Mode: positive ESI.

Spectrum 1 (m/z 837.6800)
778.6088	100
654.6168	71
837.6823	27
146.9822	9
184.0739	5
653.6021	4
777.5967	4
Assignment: Probably SM 42:1;O2, C47H95N2O6P, as [M+Na]+. Confidence 0.79. RT 23.6 min.
Peaks:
- 837.6823 = C47H95N2NaO6P+ (precursor)
- 778.6088 = C44H86NNaO6P+ (loss of C3H9N)
- 146.9822 = C2H5NaO4P+

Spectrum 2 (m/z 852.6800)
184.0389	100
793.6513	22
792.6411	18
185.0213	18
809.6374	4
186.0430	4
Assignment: C50H95NO7P+; most likely C50H94NO7P as [M+H]+. No structure assigned. A better scan would help confirm this. Confidence 0.74. RT 22.9 min.
Peaks:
- 793.6513 = C48H90O6P+ (loss of C2H5NO)
- 792.6411 = C48H89O6P+•
- 185.0213 = C4H10O6P+
- 184.0389 = C11H6NO2+

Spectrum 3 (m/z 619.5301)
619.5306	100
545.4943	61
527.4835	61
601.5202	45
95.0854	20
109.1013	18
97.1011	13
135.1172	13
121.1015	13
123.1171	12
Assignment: C39H71O5+; most likely C39H70O5 as [M+H]+. No structure assigned. Confidence 0.85. RT 22.5 min.
Peaks:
- 619.5306 = C39H71O5+ (precursor)
- 601.5202 = C39H69O4+ (loss of H2O)
- 545.4943 = C36H65O3+ (loss of C3H6O2)
- 527.4835 = C36H63O2+ (loss of C3H8O3)
- 135.1172 = C10H15+
- 123.1171 = C9H15+
- 121.1015 = C9H13+
- 109.1013 = C8H13+
- 97.1011 = C7H13+
- 95.0854 = C7H11+

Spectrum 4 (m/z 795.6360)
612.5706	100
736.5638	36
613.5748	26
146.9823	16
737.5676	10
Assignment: C44H89N2NaO6P+; most likely C44H89N2O6P as [M+Na]+. No structure assigned. Class: Sphingolipids. Confidence 0.78. RT 22.7 min.
Peaks:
- 736.5638 = C41H80NNaO6P+ (loss of C3H9N)
- 146.9823 = C2H5NaO4P+

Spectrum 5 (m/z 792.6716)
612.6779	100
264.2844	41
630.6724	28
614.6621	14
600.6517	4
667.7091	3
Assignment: The ion is C48H90NO7+. A better scan would help confirm this. RT 23.5 min.

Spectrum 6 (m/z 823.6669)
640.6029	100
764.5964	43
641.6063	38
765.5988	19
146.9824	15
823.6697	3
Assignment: C46H93N2NaO6P+; most likely C46H93N2O6P as [M+Na]+. No structure assigned. Class: Sphingolipids. Confidence 0.89. RT 23.7 min.
Peaks:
- 823.6697 = C46H93N2NaO6P+ (precursor)
- 764.5964 = C43H84NNaO6P+ (loss of C3H9N)
- 146.9824 = C2H5NaO4P+

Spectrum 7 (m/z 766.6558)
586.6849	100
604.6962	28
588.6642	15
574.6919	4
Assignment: The ion is C46H88NO7+. A better scan would help confirm this. Some main peaks are unassigned, so the spectrum may be mixed. RT 23.5 min.

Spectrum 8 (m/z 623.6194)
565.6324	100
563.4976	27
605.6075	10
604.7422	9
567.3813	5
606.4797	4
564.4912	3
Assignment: Likely inorganic or metal-containing ion. A better scan would help confirm this. Confidence 0.78. RT 22.9 min.

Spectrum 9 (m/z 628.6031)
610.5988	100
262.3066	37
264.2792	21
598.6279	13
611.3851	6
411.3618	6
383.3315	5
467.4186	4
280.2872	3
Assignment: The ion is C42H78NO2+. A better scan would help confirm this. RT 23.7 min.

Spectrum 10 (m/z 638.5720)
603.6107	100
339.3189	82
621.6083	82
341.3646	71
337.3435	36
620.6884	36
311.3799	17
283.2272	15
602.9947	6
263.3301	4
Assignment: Tentative composition C39H76NO5+. A better scan would help confirm this. Some main peaks are unassigned, so the spectrum may be mixed. RT 23.5 min.

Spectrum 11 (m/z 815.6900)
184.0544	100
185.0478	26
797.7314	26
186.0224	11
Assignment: Tentative composition C47H94N2O6P+. What was isolated is the M+2 isotope of that ion. RT 23.4 min.

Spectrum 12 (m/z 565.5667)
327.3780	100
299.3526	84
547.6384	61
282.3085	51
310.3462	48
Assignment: Tentative composition C36H73N2O2+. A better scan would help confirm this. Some main peaks are unassigned, so the spectrum may be mixed. RT 22.8 min.

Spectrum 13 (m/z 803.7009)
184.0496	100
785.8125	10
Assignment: C46H96N2O6P+; most likely C46H95N2O6P as [M+H]+. No structure assigned. A better scan would help confirm this. Confidence 0.79. RT 24.1 min.

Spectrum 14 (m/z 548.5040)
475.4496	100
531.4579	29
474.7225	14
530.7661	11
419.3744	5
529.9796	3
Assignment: [M+NH4]+ of C35H62O3; probably Irganox 1076, CCCCCCCCCCCCCCCCCCOC(=O)CCc1cc(C(C)(C)C)c(O)c(C(C)(C)C)c1 or a near isomer. Class: Fatty Acyls. A better scan would help confirm this. Confidence 0.78. RT 23.4 min.
Ranked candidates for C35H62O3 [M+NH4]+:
- Irganox 1076, CCCCCCCCCCCCCCCCCCOC(=O)CCc1cc(C(C)(C)C)c(O)c(C(C)(C)C)c1 (0.78)
- something else (0.22)
Peaks:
- 475.4496 = C32H59O2+ (loss of C3H7NO)

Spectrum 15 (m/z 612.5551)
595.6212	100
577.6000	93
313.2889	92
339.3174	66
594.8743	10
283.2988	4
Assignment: The ion is C37H74NO5+. A better scan would help confirm this. Some main peaks are unassigned, so the spectrum may be mixed. RT 23.3 min.

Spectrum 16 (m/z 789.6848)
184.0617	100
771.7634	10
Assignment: Tentative composition C45H94N2O6P+. RT 23.7 min.

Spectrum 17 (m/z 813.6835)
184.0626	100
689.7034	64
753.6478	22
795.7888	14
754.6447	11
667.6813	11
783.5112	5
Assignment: Probably SM 42:2;O2, C47H93N2O6P, as [M+H]+. A better scan would help confirm this. Confidence 0.83. RT 22.9 min.
Peaks:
- 754.6447 = C45H89NO5P+ (loss of C2H5NO)
- 184.0626 = C11H8N2O+•

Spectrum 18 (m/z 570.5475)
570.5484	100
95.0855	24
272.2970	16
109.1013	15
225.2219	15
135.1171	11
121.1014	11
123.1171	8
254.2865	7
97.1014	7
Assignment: Tentative composition C35H72NO4+. A better scan would help confirm this. Confidence 0.77. RT 22.7 min.
Peaks:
- 570.5484 = C35H72NO4+ (precursor)
- 225.2219 = C15H29O+
- 135.1171 = C10H15+
- 123.1171 = C9H15+
- 121.1014 = C9H13+
- 109.1013 = C8H13+
- 97.1014 = C7H13+
- 95.0855 = C7H11+

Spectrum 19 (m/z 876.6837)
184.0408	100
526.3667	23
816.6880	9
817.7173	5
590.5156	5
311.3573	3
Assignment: Tentative composition C52H95NO7P+. A better scan would help confirm this. RT 23.8 min.

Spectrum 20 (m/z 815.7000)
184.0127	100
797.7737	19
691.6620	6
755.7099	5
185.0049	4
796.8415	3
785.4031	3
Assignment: Tentative composition C47H96N2O6P+. A better scan would help confirm this. Confidence 0.70. RT 23.9 min.

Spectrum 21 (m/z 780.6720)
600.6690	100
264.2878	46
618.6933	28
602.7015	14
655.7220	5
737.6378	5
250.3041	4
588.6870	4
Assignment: The ion is C47H90NO7+. A better scan would help confirm this. RT 24.0 min.

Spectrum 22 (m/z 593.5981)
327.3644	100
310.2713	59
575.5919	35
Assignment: Tentative composition C38H77N2O2+. A better scan would help confirm this. RT 23.9 min.

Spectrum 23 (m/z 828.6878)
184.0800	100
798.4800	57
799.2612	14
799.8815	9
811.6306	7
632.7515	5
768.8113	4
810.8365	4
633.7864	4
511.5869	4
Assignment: Tentative composition C48H95NO7P+. A better scan would help confirm this. RT 24.2 min.

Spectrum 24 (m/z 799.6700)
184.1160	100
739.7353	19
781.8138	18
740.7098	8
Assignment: Tentative composition C46H92N2O6P+. Some main peaks are unassigned, so the spectrum may be mixed. RT 23.1 min.

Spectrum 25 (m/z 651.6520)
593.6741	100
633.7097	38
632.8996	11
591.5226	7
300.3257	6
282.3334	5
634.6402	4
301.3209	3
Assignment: Likely inorganic or metal-containing ion. A better scan would help confirm this. Confidence 0.78. RT 24.0 min.

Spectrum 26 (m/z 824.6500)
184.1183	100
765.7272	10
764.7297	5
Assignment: Tentative composition C48H91NO7P+. A better scan would help confirm this. Some main peaks are unassigned, so the spectrum may be mixed. RT 22.9 min.

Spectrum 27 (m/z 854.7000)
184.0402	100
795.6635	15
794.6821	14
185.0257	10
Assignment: Tentative composition C50H97NO7P+. A better scan would help confirm this. Confidence 0.67. RT 24.0 min.
Peaks:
- 795.6635 = C48H92O6P+ (loss of C2H5NO)
- 794.6821 = C48H93NO5P+ (loss of C2H4O2)
- 184.0402 = C11H6NO2+

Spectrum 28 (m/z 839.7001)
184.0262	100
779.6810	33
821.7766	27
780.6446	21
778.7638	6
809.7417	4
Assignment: The ion is C49H96N2O6P+. A better scan would help confirm this. RT 23.3 min.

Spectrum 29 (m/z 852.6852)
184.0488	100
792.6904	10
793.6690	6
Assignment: Tentative composition C50H95NO7P+. A better scan would help confirm this. Confidence 0.79. RT 24.0 min.

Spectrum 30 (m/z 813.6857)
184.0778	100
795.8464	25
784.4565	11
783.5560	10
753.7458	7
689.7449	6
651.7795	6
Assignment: Tentative composition C47H94N2O6P+. RT 23.9 min.

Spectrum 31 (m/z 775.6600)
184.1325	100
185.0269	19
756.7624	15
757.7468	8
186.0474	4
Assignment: A weak lead: PE-Cer 42:1;O2, C44H89N2O6P, [M+H]+. What was isolated is the M+2 isotope of that ion. Confidence 0.60. RT 22.7 min.

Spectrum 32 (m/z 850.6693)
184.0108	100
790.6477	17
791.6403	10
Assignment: Tentative composition C50H93NO7P+. Some main peaks are unassigned, so the spectrum may be mixed. RT 23.0 min.

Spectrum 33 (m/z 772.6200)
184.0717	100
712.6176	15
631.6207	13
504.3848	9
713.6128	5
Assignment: Tentative composition C44H87NO7P+. RT 22.7 min.

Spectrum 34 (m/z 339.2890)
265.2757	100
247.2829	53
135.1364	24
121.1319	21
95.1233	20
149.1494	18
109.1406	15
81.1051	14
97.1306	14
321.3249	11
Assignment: Tentative composition C21H39O3+. A better scan would help confirm this. RT 23.3 min.

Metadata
Mass spectrometer: LTQ Velos ETD
Run type: pooled QC
Method: LC-MS/MS lipidomics positive mode
Title: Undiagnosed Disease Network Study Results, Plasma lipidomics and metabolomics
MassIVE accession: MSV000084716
